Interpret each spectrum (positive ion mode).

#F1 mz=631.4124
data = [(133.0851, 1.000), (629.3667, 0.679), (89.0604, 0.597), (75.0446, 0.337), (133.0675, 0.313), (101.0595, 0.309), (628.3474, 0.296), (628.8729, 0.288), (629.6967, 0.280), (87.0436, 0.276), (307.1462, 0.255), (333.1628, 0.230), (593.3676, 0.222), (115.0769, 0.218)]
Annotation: Low-mass fragments fit 101.0595 C5H9O2+, 87.0436 C4H7O2+, 75.0446 C3H7O2+. RT = 4.3 min

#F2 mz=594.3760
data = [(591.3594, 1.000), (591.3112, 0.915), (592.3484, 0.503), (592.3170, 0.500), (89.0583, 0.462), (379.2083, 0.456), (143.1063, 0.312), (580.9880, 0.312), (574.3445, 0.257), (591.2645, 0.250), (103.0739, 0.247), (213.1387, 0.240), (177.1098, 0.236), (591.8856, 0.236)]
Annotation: Low-mass fragments fit 143.1063 C8H15O2+. RT = 4.4 min

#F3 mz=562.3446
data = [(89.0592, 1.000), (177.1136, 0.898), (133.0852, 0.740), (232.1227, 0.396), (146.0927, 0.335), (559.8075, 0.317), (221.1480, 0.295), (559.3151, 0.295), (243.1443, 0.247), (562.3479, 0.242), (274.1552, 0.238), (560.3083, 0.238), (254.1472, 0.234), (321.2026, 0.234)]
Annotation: Low-mass fragments fit 89.0592 C4H9O2+. RT = 4.0 min

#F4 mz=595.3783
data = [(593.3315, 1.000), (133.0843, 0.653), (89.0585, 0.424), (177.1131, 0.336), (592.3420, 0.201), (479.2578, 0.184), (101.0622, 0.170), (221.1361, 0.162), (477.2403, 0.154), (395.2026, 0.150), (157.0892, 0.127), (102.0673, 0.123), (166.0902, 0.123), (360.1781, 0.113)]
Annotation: No annotation. RT = 4.0 min

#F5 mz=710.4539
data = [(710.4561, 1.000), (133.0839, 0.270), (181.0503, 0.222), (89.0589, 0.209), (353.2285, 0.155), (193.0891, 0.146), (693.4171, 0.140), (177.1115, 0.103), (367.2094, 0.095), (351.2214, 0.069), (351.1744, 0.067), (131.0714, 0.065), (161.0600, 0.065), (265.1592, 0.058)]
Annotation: Best ion formula, uncertain: C31H68NO16+. A better scan would help confirm this. RT = 3.1 min

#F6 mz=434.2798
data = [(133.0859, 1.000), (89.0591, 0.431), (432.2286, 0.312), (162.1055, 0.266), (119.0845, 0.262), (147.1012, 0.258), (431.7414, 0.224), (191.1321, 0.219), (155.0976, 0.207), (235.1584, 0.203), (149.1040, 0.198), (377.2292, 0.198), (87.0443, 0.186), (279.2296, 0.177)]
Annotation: Low-mass fragments fit 133.0859 C6H13O3+, 89.0591 C4H9O2+, 87.0443 C4H7O2+. RT = 3.7 min

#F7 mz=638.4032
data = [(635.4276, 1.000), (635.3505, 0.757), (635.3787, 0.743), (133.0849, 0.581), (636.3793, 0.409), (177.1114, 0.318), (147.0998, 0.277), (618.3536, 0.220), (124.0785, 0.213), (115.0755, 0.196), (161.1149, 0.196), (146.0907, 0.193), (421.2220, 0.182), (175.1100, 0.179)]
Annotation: Low-mass fragments fit 115.0755 C6H11O2+. RT = 4.9 min

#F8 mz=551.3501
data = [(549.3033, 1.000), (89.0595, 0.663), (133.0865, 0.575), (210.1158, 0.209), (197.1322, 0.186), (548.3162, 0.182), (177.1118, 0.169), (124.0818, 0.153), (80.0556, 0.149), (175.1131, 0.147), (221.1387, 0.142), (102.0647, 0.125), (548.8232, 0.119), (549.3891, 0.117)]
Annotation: Low-mass fragments fit 133.0865 C6H13O3+, 89.0595 C4H9O2+. RT = 3.9 min

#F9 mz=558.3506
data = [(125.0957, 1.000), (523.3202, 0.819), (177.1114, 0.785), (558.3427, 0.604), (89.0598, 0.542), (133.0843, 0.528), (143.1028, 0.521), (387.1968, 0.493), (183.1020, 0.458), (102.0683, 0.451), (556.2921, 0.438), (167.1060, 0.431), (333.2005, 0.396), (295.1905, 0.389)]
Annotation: Low-mass fragments fit 89.0598 C4H9O2+. RT = 4.5 min

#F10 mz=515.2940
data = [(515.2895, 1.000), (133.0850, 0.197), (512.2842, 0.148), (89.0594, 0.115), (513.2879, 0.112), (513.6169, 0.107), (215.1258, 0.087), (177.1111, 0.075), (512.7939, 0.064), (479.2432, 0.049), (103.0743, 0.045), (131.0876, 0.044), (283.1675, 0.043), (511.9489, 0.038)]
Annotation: Low-mass fragments fit 89.0594 C4H9O2+. RT = 3.6 min

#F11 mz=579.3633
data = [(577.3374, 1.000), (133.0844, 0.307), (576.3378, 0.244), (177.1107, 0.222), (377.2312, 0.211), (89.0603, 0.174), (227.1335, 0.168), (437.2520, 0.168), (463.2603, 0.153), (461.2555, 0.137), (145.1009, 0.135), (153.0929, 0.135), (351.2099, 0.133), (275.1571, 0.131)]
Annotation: Low-mass fragments fit 145.1009 C11H13+, 89.0603 C4H9O2+. RT = 4.5 min

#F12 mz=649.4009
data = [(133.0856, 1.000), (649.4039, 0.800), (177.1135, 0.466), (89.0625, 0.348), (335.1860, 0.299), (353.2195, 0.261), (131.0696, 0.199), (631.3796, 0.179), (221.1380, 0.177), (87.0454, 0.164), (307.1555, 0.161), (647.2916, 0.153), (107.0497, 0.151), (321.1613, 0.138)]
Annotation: Low-mass fragments fit 133.0856 C6H13O3+, 107.0497 C7H7O+. RT = 3.0 min

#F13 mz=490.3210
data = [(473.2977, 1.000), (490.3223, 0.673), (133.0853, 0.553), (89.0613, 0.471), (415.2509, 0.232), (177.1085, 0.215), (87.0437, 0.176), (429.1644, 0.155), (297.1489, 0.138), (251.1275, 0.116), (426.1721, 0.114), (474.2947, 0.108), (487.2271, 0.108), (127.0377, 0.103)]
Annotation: Composition C21H48NO11+; not identified further. A better scan would help confirm this. RT = 2.7 min

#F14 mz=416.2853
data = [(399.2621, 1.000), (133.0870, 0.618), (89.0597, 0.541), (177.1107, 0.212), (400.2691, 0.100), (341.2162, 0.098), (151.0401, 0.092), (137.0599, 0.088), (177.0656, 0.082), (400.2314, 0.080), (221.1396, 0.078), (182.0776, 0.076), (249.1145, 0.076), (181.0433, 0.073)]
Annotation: Best ion formula, uncertain: C18H42NO9+. Another ion of the same compound would help confirm this. RT = 2.7 min

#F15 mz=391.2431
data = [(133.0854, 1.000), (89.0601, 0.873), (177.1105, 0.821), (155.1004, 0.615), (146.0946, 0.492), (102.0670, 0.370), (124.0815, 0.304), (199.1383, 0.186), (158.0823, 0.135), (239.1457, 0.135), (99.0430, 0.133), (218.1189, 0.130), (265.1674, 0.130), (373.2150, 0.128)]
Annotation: Low-mass fragments fit 89.0601 C4H9O2+. RT = 3.2 min

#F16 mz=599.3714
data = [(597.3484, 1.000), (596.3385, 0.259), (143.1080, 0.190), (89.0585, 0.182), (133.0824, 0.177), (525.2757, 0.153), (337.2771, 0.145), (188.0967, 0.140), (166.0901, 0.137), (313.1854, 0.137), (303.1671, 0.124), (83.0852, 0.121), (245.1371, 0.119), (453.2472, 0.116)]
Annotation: Low-mass fragments fit 83.0852 C6H11+. RT = 4.6 min

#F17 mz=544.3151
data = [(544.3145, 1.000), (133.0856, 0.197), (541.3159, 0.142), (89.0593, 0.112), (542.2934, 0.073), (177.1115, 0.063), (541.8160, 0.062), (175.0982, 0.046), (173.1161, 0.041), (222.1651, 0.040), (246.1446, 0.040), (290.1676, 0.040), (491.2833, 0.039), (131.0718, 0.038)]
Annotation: Low-mass fragments fit 89.0593 C4H9O2+. RT = 3.8 min

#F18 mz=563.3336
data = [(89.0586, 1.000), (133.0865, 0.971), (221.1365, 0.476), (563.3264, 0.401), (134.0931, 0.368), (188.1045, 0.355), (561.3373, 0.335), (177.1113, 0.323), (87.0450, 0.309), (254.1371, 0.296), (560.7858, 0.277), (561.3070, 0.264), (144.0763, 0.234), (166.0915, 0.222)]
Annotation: Low-mass fragments fit 144.0763 C5H10N3O2+, 133.0865 C6H13O3+. RT = 3.6 min

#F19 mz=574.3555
data = [(133.0861, 1.000, "C6H13O3+"), (199.1272, 0.421), (177.1116, 0.313), (221.1372, 0.272, "C10H21O5+"), (89.0592, 0.250, "C4H9O2+"), (134.0895, 0.197), (191.1270, 0.189, "C9H19O4+"), (571.3087, 0.175), (572.3307, 0.160), (187.0981, 0.145, "C12H13NO+•"), (155.0958, 0.143), (243.1476, 0.131), (571.8284, 0.118), (99.0803, 0.114, "C6H11O+")]
Annotation: Best ion formula, uncertain: C29H52NO10+. A better scan would help confirm this. (p = 0.80). RT = 3.6 min

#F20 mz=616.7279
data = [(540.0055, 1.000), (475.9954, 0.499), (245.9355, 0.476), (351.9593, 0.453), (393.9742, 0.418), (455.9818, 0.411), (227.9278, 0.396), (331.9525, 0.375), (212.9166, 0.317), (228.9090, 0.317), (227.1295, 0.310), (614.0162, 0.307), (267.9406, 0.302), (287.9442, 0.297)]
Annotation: Reads as inorganic or metal-containing ion. (p = 0.65). RT = 4.5 min

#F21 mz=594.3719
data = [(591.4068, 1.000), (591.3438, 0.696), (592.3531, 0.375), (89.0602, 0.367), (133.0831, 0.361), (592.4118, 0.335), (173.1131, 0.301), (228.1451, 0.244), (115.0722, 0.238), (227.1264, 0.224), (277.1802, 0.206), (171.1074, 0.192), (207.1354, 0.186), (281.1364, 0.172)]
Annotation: Low-mass fragments fit 89.0602 C4H9O2+. RT = 4.9 min

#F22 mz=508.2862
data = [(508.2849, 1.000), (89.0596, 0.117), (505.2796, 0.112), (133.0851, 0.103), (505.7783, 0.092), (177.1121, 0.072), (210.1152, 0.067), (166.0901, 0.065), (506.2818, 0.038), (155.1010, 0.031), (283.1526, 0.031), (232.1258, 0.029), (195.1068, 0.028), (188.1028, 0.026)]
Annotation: Best ion formula, uncertain: C25H43NNaO8+. Another ion of the same compound would help confirm this. RT = 3.5 min

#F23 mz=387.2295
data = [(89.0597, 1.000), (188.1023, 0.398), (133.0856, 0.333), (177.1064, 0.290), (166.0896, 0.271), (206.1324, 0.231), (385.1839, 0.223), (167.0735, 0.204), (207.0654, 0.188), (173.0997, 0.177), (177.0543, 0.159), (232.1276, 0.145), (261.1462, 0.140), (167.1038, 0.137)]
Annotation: Low-mass fragments fit 89.0597 C4H9O2+. RT = 3.3 min

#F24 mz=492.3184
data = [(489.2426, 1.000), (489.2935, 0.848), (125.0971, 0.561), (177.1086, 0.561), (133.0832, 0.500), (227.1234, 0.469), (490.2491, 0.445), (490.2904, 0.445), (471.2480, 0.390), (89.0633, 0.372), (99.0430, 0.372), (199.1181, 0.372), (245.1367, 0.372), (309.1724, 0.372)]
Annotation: Unknown. RT = 4.0 min

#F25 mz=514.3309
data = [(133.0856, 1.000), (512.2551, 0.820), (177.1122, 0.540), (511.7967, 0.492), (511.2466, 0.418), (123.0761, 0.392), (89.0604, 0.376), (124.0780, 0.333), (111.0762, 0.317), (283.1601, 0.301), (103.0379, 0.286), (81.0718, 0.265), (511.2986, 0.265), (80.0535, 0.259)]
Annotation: Low-mass fragments fit 133.0856 C6H13O3+. RT = 4.1 min

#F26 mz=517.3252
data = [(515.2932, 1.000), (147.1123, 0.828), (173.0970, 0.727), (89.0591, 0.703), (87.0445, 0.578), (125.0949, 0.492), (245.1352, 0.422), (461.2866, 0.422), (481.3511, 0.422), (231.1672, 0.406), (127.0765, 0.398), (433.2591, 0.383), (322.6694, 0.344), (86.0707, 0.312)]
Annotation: Low-mass fragments fit 147.1123 C6H15N2O2+, 89.0591 C4H9O2+, 87.0445 C4H7O2+, 86.0707 C3H8N3+. RT = 4.4 min

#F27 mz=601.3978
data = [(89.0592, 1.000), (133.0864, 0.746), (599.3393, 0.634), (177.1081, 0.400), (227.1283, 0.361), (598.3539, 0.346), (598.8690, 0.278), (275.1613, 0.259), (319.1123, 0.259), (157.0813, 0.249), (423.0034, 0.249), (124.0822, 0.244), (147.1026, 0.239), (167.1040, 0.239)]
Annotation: Low-mass fragments fit 133.0864 C6H13O3+, 89.0592 C4H9O2+. RT = 4.6 min

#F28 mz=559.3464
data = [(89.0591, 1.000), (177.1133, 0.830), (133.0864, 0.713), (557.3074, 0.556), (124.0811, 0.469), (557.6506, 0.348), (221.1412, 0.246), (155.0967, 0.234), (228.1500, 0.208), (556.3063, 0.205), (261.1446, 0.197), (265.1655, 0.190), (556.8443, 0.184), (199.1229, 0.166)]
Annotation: Best ion formula, uncertain: C29H51O10+. A better scan would help confirm this. RT = 3.7 min

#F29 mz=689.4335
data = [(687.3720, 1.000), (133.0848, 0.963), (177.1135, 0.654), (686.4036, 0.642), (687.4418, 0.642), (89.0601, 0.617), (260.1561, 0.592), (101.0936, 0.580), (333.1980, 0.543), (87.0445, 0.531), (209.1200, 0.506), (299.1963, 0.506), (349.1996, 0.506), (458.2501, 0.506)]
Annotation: Best ion formula, uncertain: C32H65O15+. The call may need more than this one scan. RT = 4.6 min
